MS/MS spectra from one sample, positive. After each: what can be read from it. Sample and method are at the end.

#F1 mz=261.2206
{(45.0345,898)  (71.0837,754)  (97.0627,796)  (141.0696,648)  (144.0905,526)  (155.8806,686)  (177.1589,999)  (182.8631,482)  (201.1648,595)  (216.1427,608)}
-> Small ions: 45.0345 C2H5O+. Observed at 10.7 min.

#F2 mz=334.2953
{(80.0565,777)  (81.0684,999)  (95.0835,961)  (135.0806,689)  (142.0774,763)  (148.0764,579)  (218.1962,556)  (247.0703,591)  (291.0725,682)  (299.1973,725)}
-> Unassigned. Observed at 10.6 min.

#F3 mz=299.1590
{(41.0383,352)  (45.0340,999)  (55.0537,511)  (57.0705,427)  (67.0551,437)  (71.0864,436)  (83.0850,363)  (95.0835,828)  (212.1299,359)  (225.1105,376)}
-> Small ions: 83.0850 C6H11+, 71.0864 C5H11+, 67.0551 C5H7+, 57.0705 C4H9+, 55.0537 C4H7+, 45.0340 C2H5O+, 41.0383 C3H5+. Observed at 10.7 min.

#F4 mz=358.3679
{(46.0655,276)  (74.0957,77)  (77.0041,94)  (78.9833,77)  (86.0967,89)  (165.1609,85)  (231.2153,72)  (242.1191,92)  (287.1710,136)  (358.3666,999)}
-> Ion formula probably C22H48NO2+. Observed at 10.7 min.

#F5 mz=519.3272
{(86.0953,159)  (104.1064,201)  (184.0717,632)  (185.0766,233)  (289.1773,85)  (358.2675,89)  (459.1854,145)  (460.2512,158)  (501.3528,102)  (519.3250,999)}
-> Neutral losses: C3H9N to 460.2512. Small ions: 104.1064 C5H14NO+, 86.0953 C5H12N+. Often a marker: 104.1064 (choline); isomers are possible. Observed at 10.9 min.

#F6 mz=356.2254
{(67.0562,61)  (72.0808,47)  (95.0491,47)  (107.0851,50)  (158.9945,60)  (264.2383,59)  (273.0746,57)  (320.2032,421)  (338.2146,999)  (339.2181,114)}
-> Ion formula probably C19H34NO3S+. Estimated probability 0.81. Observed at 10.5 min.
Peak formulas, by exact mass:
m/z 72.0808 C4H10N+
m/z 95.0491 C6H7O+
m/z 107.0851 C8H11+
m/z 320.2032 C19H30NOS+ (2 H2O lost)
m/z 338.2146 C19H32NO2S+ (H2O lost)

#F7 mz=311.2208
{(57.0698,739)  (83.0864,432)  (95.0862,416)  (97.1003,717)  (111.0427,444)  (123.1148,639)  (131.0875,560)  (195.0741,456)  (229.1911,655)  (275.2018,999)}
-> Ion formula probably C18H31O4+. Observed at 10.5 min.

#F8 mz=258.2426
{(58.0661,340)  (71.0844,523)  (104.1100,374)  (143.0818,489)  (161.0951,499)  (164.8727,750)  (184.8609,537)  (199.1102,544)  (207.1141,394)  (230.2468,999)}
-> Ion formula C15H32NO2+; adduct and structure open. Some main peaks are unassigned, so the spectrum may be mixed. Observed at 10.8 min.

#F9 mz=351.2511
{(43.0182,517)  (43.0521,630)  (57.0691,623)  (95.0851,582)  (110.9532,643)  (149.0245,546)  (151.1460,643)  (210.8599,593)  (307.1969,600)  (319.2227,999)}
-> Neutral losses: CH4O to 319.2227. Small ions: 95.0851 C7H11+, 57.0691 C4H9+, 43.0182 C2H3O+. Observed at 10.7 min.

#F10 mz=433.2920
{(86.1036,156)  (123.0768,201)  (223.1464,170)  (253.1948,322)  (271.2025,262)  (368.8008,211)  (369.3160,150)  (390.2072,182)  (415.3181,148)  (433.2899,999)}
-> Ion formula probably C24H42NaO5+. This ion alone may not settle the call. Observed at 10.9 min.

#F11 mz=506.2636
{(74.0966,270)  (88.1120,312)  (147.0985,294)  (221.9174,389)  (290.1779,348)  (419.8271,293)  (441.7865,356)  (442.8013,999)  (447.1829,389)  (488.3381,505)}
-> Small ions: 88.1120 C5H14N+, 74.0966 C4H12N+. Observed at 10.9 min.

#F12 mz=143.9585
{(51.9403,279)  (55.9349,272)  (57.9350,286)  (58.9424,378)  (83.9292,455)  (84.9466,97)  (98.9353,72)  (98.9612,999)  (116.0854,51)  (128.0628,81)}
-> Reads as inorganic or metal-containing ion. Estimated probability 0.80. Observed at 10.9 min.

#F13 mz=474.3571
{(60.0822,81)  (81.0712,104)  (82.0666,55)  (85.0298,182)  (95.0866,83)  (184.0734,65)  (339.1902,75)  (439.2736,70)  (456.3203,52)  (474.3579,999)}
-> Small ions: 95.0866 C7H11+. Observed at 10.5 min.

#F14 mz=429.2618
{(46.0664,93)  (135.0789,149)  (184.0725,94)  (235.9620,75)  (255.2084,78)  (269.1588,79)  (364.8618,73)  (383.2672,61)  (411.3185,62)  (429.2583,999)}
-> Unassigned. Observed at 10.7 min.

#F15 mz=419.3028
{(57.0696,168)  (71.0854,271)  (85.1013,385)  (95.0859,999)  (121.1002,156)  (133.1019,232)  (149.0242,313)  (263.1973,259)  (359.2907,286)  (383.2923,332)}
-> Small ions: 133.1019 C10H13+, 95.0859 C7H11+, 85.1013 C6H13+, 71.0854 C5H11+, 57.0696 C4H9+. Observed at 10.7 min.

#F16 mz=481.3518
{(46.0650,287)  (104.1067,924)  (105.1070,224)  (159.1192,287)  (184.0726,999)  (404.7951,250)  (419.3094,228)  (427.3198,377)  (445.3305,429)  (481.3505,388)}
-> Neutral losses: 2 H2O to 445.3305, 3 H2O to 427.3198. Small ions: 104.1067 C5H14NO+, 46.0650 C2H8N+. Often a marker: 104.1067 (choline); isomers are possible. Observed at 10.9 min.

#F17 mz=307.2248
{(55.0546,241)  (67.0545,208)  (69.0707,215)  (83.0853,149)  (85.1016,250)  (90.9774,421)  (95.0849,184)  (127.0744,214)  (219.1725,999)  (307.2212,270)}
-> Small ions: 95.0849 C7H11+, 85.1016 C6H13+, 83.0853 C6H11+, 69.0707 C5H9+, 67.0545 C5H7+, 55.0546 C4H7+. Observed at 10.6 min.

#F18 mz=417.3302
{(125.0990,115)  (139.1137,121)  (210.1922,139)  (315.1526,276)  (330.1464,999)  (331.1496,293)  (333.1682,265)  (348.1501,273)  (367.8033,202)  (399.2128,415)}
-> Unassigned. Observed at 10.6 min.

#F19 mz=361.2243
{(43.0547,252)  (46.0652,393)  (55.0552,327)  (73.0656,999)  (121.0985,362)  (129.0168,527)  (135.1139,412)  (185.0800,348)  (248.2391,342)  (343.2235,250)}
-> Small ions: 73.0656 C4H9O+, 55.0552 C4H7+, 46.0652 C2H8N+, 43.0547 C3H7+. Observed at 10.6 min.

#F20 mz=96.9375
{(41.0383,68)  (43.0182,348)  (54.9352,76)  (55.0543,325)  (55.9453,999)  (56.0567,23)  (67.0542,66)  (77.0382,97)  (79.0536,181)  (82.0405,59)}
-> No annotation. Observed at 10.7 min.

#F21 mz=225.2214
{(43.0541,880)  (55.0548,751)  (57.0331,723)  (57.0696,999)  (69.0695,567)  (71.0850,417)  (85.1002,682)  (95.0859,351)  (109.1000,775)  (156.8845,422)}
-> Ion C15H29O+, likely [M+H]+ of C15H28O; structure open. Estimated probability 0.83. Observed at 10.6 min.
Peak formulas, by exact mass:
m/z 43.0541 C3H7+
m/z 55.0548 C4H7+
m/z 57.0331 C3H5O+
m/z 57.0696 C4H9+
m/z 69.0695 C5H9+
m/z 71.0850 C5H11+
m/z 85.1002 C6H13+
m/z 95.0859 C7H11+
m/z 109.1000 C8H13+

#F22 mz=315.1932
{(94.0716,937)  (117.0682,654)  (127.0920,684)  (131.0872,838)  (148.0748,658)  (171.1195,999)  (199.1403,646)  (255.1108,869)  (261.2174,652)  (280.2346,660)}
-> Not annotated. Observed at 10.9 min.

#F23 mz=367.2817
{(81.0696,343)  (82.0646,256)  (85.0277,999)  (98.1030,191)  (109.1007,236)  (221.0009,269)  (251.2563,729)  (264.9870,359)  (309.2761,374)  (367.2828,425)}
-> Small ions: 109.1007 C8H13+, 82.0646 C5H8N+, 81.0696 C6H9+. Observed at 10.6 min.

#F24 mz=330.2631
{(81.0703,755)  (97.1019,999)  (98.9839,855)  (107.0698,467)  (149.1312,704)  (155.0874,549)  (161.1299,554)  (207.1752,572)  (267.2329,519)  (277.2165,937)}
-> Ion formula probably C18H36NO4+. Some main peaks are unassigned, so the spectrum may be mixed. Observed at 10.8 min.

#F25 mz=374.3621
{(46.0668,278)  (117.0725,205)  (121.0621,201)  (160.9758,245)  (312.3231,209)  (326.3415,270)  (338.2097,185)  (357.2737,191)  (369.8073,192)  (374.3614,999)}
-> Unassigned. Observed at 10.8 min.

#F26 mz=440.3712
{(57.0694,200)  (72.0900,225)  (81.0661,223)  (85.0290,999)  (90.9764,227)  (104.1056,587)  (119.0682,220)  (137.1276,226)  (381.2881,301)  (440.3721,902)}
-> Small ions: 85.0290 C4H5O2+, 57.0694 C4H9+. Observed at 10.8 min.

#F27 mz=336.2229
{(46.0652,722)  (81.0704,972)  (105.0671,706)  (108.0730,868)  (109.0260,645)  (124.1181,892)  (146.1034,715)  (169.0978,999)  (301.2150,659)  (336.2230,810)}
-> Small ions: 81.0704 C6H9+, 46.0652 C2H8N+. Observed at 10.8 min.

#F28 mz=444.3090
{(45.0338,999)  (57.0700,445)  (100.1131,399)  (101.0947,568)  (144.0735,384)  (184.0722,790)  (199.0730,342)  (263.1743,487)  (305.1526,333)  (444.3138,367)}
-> Small ions: 100.1131 C6H14N+, 57.0700 C4H9+, 45.0338 C2H5O+. Observed at 10.7 min.

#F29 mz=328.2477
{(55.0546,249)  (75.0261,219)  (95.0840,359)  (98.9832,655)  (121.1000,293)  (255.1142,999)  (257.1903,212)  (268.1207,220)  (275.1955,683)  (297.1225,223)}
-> Ion formula probably C18H34NO4+. This ion alone may not settle the call. Some main peaks are unassigned, so the spectrum may be mixed. Observed at 10.6 min.

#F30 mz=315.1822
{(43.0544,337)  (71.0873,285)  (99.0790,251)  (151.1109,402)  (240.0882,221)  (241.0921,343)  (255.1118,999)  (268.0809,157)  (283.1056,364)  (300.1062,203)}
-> Small ions: 43.0544 C3H7+. Observed at 10.6 min.

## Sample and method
Organism: Homo sapiens
Acquired on: 6545 Q-TOF LC/MS
Sample: dose: 5 uL injection; method: reversed-phase LC
Study: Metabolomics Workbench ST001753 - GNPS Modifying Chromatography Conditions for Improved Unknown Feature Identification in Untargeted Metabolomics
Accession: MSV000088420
